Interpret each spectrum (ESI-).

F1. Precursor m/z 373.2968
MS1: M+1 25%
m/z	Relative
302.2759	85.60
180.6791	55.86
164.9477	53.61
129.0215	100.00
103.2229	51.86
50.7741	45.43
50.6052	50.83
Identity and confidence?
Tentative composition C21H41O5-. Some main peaks are unassigned, so the spectrum may be mixed. Elutes at 15.3 min. Collision energy 40.

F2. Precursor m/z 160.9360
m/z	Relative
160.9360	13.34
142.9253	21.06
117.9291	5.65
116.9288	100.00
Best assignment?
Likely inorganic or metal-containing ion. Estimated probability 0.80. Elutes at 15.3 min. Collision energy 40.

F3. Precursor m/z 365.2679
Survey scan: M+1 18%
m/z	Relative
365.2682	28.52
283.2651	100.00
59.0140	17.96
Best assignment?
Tentative composition C20H38NaO4-. This ion alone may not settle the call. Estimated probability 0.81. Elutes at 15.3 min. Collision energy 40.
Peaks:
  365.2682: C20H38NaO4- precursor
  283.2651: C18H35O2- loss of C2H3NaO2
  59.0140: C2H3O2-

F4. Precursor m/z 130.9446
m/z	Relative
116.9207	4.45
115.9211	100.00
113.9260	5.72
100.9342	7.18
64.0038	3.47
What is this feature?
Likely inorganic or metal-containing ion. Estimated probability 0.80. Elutes at 15.3 min. Collision energy 40.

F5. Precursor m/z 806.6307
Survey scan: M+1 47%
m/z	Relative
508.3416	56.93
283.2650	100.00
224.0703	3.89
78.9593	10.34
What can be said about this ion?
Tentative composition C44H89NO9P-. Estimated probability 0.84. Elutes at 15.3 min. Collision energy 40.
Peaks:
  508.3416: C25H51NO7P-
  283.2650: C18H35O2-
  78.9593: O3P-

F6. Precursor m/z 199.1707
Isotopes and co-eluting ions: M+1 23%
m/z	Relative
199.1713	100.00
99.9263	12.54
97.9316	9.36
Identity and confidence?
The ion is C12H23O2-. Elutes at 15.3 min. Collision energy 40.

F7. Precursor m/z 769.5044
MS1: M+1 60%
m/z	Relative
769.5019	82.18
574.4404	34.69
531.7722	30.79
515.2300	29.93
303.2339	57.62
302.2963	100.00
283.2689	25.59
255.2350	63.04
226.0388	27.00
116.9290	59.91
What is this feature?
Tentative composition C42H74O10P-. Elutes at 15.4 min. Collision energy 40.

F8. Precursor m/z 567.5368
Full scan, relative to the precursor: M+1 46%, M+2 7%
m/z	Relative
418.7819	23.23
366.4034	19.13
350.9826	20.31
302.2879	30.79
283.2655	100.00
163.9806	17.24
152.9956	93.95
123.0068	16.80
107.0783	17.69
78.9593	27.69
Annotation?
The ion is C36H71O4-. Some main peaks are unassigned, so the spectrum may be mixed. Elutes at 15.4 min. Collision energy 40.

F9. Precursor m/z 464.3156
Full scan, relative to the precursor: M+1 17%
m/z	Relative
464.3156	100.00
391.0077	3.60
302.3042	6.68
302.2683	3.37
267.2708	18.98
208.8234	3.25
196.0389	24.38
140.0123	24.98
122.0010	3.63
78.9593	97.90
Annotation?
Likely formula C23H48NO6P ([M-H]-, ion C23H47NO6P-). Class: Glycerophospholipids. Estimated probability 0.97. Elutes at 15.4 min. Collision energy 40.
Peaks:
  464.3156: C23H47NO6P- precursor
  267.2708: C18H35O- loss of C5H12NO5P
  196.0389: C5H11NO5P-
  140.0123: C2H7NO4P-
  78.9593: O3P-

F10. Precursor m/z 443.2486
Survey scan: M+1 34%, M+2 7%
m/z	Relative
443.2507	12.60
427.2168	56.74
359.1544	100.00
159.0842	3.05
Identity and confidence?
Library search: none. Ranked ion formulas (unconfirmed): C23H39O6S- (score 0.59, explains 82%). If right, neutral C23H40O6S, [M-H]-. Under C23H39O6S-: assigned ions: 427.2168 C22H35O6S-, 359.1544 C17H27O6S-. Elutes at 15.4 min. Collision energy 40.

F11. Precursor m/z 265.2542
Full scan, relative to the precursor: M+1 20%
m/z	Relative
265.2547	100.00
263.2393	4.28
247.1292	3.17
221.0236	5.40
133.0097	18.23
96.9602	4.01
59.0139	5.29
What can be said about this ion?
Tentative composition C18H33O-. This ion alone may not settle the call. Elutes at 15.4 min. Collision energy 40.

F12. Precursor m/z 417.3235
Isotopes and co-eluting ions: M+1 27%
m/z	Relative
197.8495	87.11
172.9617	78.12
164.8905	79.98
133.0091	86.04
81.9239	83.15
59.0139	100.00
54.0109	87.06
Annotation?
Tentative composition C23H45O6-. A better scan would help confirm this. Some main peaks are unassigned, so the spectrum may be mixed. Elutes at 15.4 min. Collision energy 40.

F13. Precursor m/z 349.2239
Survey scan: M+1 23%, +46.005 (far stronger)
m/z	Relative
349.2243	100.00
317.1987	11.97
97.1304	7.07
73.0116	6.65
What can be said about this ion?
Tentative composition C17H33O7-. A better scan would help confirm this. Elutes at 15.4 min. Collision energy 40.

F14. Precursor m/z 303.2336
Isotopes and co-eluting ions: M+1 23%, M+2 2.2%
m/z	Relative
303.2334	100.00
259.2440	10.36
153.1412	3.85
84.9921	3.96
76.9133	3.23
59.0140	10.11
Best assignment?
Likely formula C20H32O2 ([M-H]-, ion C20H31O2-). Class: Fatty Acyls. Estimated probability 0.89. Elutes at 15.4 min. Collision energy 40.
Peaks:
  303.2334: C20H31O2- precursor
  259.2440: C19H31- loss of CO2
  59.0140: C2H3O2-

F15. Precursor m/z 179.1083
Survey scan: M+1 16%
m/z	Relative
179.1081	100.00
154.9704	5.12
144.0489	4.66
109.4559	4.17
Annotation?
The ion is C11H15O2-. A better scan would help confirm this. Elutes at 15.4 min. Collision energy 40.

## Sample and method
Organism: Mus musculus
Instrument: Thermo Q Exactive HF hybrid Orbitrap
Sample: genotype: FMR1 knockout; material: anterior cingulate cortex; treatment: KO; sample source: Anterior Cingulate Cortex
Study: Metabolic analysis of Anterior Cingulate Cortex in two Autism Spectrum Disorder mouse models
